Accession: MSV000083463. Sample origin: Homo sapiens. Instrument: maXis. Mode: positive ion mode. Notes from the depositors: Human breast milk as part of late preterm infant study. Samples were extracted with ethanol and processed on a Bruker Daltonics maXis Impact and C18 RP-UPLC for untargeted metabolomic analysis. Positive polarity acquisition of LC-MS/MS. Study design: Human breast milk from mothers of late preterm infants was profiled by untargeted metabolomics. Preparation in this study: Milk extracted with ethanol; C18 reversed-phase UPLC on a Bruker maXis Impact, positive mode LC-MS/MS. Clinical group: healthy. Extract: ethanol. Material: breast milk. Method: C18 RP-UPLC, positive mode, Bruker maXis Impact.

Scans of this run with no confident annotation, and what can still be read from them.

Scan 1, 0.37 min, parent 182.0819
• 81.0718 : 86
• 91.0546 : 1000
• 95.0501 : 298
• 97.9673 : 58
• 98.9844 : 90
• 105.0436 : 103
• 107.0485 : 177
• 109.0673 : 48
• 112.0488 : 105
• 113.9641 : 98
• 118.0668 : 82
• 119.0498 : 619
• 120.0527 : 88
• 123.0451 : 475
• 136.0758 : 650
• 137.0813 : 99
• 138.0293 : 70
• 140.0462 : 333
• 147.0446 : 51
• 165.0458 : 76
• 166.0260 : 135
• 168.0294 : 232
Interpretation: Neutral losses: CH2O2 to 136.0758. Low-mass fragments fit 136.0758 C8H10NO+, 91.0546 C7H7+. Possible markers: 136.0758 (tyrosine immonium), 91.0546 (benzyl or tropylium). Candidate ion formulas, none certain: C9H12NO3+ (score 0.41, explains 29%). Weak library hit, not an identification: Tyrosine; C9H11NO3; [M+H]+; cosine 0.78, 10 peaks.

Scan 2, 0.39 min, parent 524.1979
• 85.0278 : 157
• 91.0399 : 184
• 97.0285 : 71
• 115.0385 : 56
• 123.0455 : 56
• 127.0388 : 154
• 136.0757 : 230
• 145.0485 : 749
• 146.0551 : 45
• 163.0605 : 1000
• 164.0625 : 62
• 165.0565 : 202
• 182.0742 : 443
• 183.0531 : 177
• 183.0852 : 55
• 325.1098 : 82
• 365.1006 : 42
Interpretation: Tentative composition C21H34NO14+. Class: Organooxygen compounds. Estimated probability 0.87.
Peak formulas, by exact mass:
- m/z 85.0278 C4H5O2+
- m/z 91.0399 C3H7O3+
- m/z 97.0285 C5H5O2+
- m/z 115.0385 C5H7O3+
- m/z 127.0388 C6H7O3+
- m/z 163.0605 C6H11O5+
- m/z 165.0565 C12H7N+•
- m/z 183.0531 C8H9NO4+•

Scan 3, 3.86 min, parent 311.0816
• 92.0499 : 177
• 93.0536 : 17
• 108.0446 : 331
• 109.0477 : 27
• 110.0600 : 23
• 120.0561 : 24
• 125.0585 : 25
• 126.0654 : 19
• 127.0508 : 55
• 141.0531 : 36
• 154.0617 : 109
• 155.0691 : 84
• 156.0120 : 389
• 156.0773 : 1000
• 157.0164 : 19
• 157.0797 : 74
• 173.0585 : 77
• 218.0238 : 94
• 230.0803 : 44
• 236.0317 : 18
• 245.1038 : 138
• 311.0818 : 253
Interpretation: Likely Sulfadimethoxine, COc1cc(NS(=O)(=O)c2ccc(N)cc2)nc(OC)n1 (C12H14N4O4S, [M+H]+). Class: Benzene and substituted derivatives. Estimated probability 0.79.
Peak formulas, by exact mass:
- m/z 92.0499 C6H6N+ from *c1ccc(N)cc1
- m/z 108.0446 C6H6NO+
- m/z 127.0508 C5H7N2O2+
- m/z 154.0617 C6H8N3O2+ from *Nc1cc(OC)nc(OC)n1
- m/z 156.0120 C6H6NO2S+ from *S(=O)(=O)c1ccc(N)cc1
- m/z 156.0773 C6H10N3O2+ from *Nc1cc(OC)nc(OC)n1
- m/z 218.0238 C6H8N3O4S+ from *S(=O)(=O)Nc1cc(OC)nc(OC)n1
- m/z 245.1038 C12H13N4O2+
- m/z 311.0818 C12H15N4O4S+ (precursor)
Ranked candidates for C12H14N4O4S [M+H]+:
- Sulfadimethoxine, COc1cc(NS(=O)(=O)c2ccc(N)cc2)nc(OC)n1 (0.79)
- sulphamoprine, COc1cc(OC)nc(NS(=O)(=O)c2ccc(N)cc2)n1 (0.09)
- Sulfadoxine, COc1ncnc(NS(=O)(=O)c2ccc(N)cc2)c1OC (0.05)
- something else (0.07)

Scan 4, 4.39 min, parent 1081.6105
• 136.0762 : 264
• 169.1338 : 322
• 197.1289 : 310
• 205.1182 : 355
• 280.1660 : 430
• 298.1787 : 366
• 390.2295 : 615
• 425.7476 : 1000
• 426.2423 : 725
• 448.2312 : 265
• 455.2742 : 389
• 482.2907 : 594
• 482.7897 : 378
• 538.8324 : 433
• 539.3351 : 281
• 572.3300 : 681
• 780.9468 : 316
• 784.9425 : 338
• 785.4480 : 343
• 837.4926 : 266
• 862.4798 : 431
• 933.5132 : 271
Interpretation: Low-mass fragments fit 169.1338 C9H17N2O+, 136.0762 C8H10NO+. Possible markers: 136.0762 (tyrosine immonium).

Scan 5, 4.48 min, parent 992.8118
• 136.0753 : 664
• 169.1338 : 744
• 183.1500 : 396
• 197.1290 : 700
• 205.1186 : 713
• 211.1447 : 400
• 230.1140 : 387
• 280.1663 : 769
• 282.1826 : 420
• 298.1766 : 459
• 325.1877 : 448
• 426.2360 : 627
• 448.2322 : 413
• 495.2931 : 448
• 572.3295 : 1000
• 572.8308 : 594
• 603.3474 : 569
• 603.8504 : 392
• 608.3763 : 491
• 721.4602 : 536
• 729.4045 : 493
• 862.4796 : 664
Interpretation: Low-mass fragments fit 169.1338 C9H17N2O+.

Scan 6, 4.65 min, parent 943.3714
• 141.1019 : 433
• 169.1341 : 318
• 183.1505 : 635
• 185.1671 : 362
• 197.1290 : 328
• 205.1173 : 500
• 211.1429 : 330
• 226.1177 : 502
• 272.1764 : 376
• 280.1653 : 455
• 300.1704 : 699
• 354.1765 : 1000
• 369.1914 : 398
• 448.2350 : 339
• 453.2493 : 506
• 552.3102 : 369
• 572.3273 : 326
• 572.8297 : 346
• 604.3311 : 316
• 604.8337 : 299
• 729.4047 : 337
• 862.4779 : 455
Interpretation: Low-mass fragments fit 169.1341 C9H17N2O+.

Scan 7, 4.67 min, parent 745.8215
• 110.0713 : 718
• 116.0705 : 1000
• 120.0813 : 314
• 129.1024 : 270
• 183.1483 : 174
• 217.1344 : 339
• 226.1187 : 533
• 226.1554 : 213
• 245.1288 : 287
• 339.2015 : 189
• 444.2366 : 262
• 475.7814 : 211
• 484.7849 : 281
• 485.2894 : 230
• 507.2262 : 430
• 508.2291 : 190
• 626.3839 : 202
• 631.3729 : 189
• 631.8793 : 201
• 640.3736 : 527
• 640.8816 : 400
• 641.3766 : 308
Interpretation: Low-mass fragments fit 129.1024 C6H13N2O+, 120.0813 C8H10N+, 116.0705 C5H10NO2+, 110.0713 C5H8N3+. Possible markers: 120.0813 (phenylalanine immonium), 110.0713 (histidine immonium).

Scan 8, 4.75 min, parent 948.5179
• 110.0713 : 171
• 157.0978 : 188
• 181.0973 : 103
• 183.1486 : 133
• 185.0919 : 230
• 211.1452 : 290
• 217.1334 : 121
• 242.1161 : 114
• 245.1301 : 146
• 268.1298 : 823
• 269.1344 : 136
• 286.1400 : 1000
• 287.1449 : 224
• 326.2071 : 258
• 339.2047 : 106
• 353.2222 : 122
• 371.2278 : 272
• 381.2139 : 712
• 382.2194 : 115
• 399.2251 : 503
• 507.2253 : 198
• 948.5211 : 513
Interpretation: Low-mass fragments fit 157.0978 C7H13N2O2+, 110.0713 C5H8N3+. Possible markers: 110.0713 (histidine immonium).

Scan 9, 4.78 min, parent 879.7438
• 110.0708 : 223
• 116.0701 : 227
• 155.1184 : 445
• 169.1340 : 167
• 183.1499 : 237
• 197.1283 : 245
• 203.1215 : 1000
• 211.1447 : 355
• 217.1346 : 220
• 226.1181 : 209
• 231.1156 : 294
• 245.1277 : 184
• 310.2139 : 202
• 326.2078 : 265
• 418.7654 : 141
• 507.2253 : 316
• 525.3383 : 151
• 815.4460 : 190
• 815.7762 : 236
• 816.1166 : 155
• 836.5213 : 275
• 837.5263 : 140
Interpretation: Low-mass fragments fit 169.1340 C9H17N2O+, 155.1184 C8H15N2O+, 110.0708 C5H8N3+. Possible markers: 110.0708 (histidine immonium).

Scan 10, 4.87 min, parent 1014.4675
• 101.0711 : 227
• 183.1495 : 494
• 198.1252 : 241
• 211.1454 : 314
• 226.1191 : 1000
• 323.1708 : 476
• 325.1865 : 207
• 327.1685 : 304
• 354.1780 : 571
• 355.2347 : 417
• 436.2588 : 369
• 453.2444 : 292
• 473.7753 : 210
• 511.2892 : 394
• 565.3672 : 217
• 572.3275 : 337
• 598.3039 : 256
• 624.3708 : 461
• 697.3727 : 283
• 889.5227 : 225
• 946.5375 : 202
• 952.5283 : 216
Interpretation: Low-mass fragments fit 101.0711 C4H9N2O+.

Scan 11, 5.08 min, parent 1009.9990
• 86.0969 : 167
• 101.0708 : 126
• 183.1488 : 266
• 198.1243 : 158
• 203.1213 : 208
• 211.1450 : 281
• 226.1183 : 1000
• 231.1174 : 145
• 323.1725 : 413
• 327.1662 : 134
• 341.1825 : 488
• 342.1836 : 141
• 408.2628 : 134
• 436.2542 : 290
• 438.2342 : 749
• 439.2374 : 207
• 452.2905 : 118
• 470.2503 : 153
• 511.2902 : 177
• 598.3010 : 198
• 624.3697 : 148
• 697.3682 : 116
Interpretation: Low-mass fragments fit 101.0708 C4H9N2O+, 86.0969 C5H12N+. Possible markers: 86.0969 (leucine or isoleucine immonium).

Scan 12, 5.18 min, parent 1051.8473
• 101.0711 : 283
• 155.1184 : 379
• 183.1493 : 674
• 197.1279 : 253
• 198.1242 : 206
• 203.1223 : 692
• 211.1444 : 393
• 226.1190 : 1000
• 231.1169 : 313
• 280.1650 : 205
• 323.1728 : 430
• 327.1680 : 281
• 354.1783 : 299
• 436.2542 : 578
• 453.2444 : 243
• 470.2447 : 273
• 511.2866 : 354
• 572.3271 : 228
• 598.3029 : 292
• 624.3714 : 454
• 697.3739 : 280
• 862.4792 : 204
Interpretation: Low-mass fragments fit 155.1184 C8H15N2O+, 101.0711 C4H9N2O+.

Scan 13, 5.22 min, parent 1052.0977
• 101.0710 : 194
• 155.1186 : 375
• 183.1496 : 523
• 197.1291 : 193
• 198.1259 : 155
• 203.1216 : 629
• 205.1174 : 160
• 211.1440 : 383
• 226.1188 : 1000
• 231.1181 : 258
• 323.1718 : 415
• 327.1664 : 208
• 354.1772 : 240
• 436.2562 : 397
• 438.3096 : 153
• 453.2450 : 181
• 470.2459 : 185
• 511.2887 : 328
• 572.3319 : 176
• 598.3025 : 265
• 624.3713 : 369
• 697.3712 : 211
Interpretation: Low-mass fragments fit 155.1186 C8H15N2O+, 101.0710 C4H9N2O+.

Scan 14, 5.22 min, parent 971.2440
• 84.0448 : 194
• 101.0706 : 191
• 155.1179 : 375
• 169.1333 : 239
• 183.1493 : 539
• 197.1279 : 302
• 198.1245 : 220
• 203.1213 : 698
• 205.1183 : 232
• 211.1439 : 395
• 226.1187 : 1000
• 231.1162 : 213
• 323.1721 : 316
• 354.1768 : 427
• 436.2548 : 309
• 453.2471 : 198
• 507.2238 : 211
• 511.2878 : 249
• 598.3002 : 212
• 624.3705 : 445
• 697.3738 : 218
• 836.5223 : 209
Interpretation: Low-mass fragments fit 155.1179 C8H15N2O+, 101.0706 C4H9N2O+, 84.0448 C4H6NO+. Possible markers: 84.0448 (glutamate or glutamine fragment).

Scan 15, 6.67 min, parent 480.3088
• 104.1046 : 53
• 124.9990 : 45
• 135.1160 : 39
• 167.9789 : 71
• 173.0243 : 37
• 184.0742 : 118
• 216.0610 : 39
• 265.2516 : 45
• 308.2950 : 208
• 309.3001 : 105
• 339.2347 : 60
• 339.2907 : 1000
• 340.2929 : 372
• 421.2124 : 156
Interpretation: Ion formula C23H47NO7P+; adduct and structure open. Class: Glycerophospholipids. A better scan would help confirm this. Estimated probability 0.97.
Peak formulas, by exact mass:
- m/z 184.0742 C5H15NO4P+
- m/z 308.2950 C20H38NO+
- m/z 339.2907 C21H39O3+
